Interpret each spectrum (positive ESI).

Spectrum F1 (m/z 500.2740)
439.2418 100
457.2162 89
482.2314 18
Composition C23H44NNaO7P+; not identified further. A better scan would help confirm this. Observed at 7.0 min.

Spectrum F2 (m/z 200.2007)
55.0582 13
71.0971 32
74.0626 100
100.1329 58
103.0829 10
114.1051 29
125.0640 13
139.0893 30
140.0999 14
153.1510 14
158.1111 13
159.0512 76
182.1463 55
Best ion formula, uncertain: C12H26NO+. Much of the strong signal is not assigned to this ion. Observed at 6.2 min.

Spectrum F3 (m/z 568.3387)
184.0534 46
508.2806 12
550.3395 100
Composition C30H51NO7P+; not identified further. A better scan would help confirm this. Much of the strong signal is not assigned to this ion. Observed at 6.4 min.

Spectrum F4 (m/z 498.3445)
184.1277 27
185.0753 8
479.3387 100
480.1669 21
Best ion formula, uncertain: C24H51NO7P+. What was isolated is the M+2 isotope of that ion. Observed at 7.4 min.

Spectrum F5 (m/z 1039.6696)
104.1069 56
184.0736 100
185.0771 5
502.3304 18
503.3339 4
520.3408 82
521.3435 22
Best ion formula, uncertain: C52H101N2O14P2+. Likely class: Glycerophospholipids. Observed at 6.8 min.
Peak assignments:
104.1069: C5H14NO+
184.0736: C5H15NO4P+

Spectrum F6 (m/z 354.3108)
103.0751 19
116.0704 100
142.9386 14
By mass alone: 116.0704 C5H10NO2+, 103.0751 C5H11O2+. Formula candidates: C20H40N3O2+ 0.42. Observed at 6.3 min.

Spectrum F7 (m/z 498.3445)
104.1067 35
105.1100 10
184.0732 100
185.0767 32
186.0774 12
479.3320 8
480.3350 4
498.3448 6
Composition C24H51NO7P+; not identified further. What was isolated is the M+2 isotope of that ion. Observed at 7.4 min.

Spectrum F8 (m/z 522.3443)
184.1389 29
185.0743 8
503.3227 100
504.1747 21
Best ion formula, uncertain: C26H51NO7P+. What was isolated is the M+2 isotope of that ion. Observed at 6.7 min.

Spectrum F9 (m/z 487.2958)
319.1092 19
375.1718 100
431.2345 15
[M+H]+ of C29H43O4P; best candidate, uncertain: CC(C)(C)c1cc2c(c(C(C)(C)C)c1)OP(=O)(O)Oc1c(cc(C(C)(C)C)cc1C(C)(C)C)C2. Observed at 6.0 min.
Peak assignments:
319.1092: C17H20O4P+
375.1718: C21H28O4P+
431.2345: C25H36O4P+ (loss of C4H8)
Chance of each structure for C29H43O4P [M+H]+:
CC(C)(C)c1cc2c(c(C(C)(C)C)c1)OP(=O)(O)Oc1c(cc(C(C)(C)C)cc1C(C)(C)C)C2: 0.54
CC(C)(C)c1ccc2c(C(C)(C)C)c1Cc1c(C(C)(C)C)ccc(c1C(C)(C)C)OP(=O)(O)O2: 0.04
COP1(=O)Oc2c(cc(C(C)(C)C)cc2C(C)(C)C)-c2cc(C(C)(C)C)cc(C(C)(C)C)c2O1: 0.04
CC(C)(C)c1cc2c(c(C(C)(C)C)c1)Cc1c(cc(C(C)(C)C)cc1C(C)(C)C)OP(=O)(O)O2: 0.04
none of these: 0.34

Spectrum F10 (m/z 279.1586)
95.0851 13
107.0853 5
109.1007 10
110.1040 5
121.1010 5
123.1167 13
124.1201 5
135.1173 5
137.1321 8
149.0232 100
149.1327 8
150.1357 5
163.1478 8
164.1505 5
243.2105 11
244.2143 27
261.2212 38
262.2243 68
Ion C16H23O4+, likely [M+H]+ of C16H22O4; structure open. Observed at 7.2 min.

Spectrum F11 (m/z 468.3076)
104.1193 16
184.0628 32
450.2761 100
Best ion formula, uncertain: C22H47NO7P+. Observed at 6.1 min.

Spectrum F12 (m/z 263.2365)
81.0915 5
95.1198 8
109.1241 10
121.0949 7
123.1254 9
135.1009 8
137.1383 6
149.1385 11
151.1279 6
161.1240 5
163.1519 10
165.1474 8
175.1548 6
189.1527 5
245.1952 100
Composition C18H31O+; not identified further. A better scan would help confirm this. Much of the strong signal is not assigned to this ion. Observed at 5.9 min.

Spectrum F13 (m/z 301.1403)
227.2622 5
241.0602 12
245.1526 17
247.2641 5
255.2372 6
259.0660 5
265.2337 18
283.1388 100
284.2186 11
Composition C16H22NaO4+; not identified further. This ion alone may not settle the call. Observed at 6.3 min.

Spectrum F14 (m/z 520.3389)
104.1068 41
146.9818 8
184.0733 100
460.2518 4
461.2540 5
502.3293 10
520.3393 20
Ion C26H51NO7P+, likely [M+H]+ of C26H50NO7P; structure open. Likely class: Glycerophospholipids. Observed at 7.1 min.
Peak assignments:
104.1068: C5H14NO+
184.0733: C5H15NO4P+
502.3293: C26H49NO6P+ (loss of H2O)
520.3393: C26H51NO7P+ (precursor)

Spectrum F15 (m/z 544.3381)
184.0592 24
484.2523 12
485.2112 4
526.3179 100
Best ion formula, uncertain: C28H51NO7P+. A better scan would help confirm this. Much of the strong signal is not assigned to this ion. Observed at 6.8 min.

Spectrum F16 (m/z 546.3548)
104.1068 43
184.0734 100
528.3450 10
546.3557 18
Likely the lipid LPC 20:3 (C28H52NO7P, [M+H]+). Observed at 7.3 min.
Peak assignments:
104.1068: C5H14NO+
184.0734: C5H15NO4P+
528.3450: C28H51NO6P+ (loss of H2O)
546.3557: C28H53NO7P+ (precursor)

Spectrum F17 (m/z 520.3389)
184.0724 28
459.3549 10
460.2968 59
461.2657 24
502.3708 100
Composition C26H51NO7P+; not identified further. A better scan would help confirm this. Observed at 7.1 min.

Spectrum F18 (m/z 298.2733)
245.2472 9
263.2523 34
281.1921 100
Best ion formula, uncertain: C18H36NO2+. Much of the strong signal is not assigned to this ion. Observed at 6.4 min.

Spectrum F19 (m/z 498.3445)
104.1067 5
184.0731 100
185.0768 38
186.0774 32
Best ion formula, uncertain: C24H51NO7P+. What was isolated is the M+2 isotope of that ion. Observed at 7.2 min.

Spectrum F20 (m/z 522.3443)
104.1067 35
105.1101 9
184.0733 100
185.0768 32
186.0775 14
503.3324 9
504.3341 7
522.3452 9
Tentatively the lipid LPC 18:2 (C26H50NO7P, [M+H]+). What was isolated is the M+2 isotope of that ion. Observed at 6.7 min.

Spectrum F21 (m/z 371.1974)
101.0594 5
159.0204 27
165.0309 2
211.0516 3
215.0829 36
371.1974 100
Likely metal adduct ion. Observed at 6.5 min.

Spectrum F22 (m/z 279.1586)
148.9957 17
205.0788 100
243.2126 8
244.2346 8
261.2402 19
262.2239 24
Composition C16H23O4+; not identified further. A better scan would help confirm this. Much of the strong signal is not assigned to this ion. Observed at 7.2 min.

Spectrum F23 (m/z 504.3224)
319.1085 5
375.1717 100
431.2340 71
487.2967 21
Best ion formula, uncertain: C29H47NO4P+. Observed at 6.0 min.
Peak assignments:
319.1085: C17H20O4P+
375.1717: C21H28O4P+
431.2340: C25H36O4P+ (loss of C4H11N)
487.2967: C29H44O4P+ (loss of NH3)
Chance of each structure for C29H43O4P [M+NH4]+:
CC(C)(C)c1cc2c(c(C(C)(C)C)c1)OP(=O)(O)Oc1c(cc(C(C)(C)C)cc1C(C)(C)C)C2: 0.47
none of these: 0.53

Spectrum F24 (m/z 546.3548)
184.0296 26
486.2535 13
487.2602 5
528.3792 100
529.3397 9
Composition C28H53NO7P+; not identified further. A better scan would help confirm this. Much of the strong signal is not assigned to this ion. Observed at 7.3 min.

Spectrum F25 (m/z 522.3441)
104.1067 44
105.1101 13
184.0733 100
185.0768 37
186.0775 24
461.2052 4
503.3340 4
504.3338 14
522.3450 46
Losses from the precursor: H2O to 504.3338. By mass alone: 104.1067 C5H14NO+. Observed at 6.9 min.

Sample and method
Organism: Homo sapiens
Preparation in this study: Modified Folch chloroform/methanol extraction of 25 µL plasma; reversed-phase CSH C18 LC with positive ESI on an LTQ Orbitrap Velos; Agilent 6560 IM-QTOF also used.
Method: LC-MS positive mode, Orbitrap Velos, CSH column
Material: plasma
Extract: modified Folch chloroform/methanol
Data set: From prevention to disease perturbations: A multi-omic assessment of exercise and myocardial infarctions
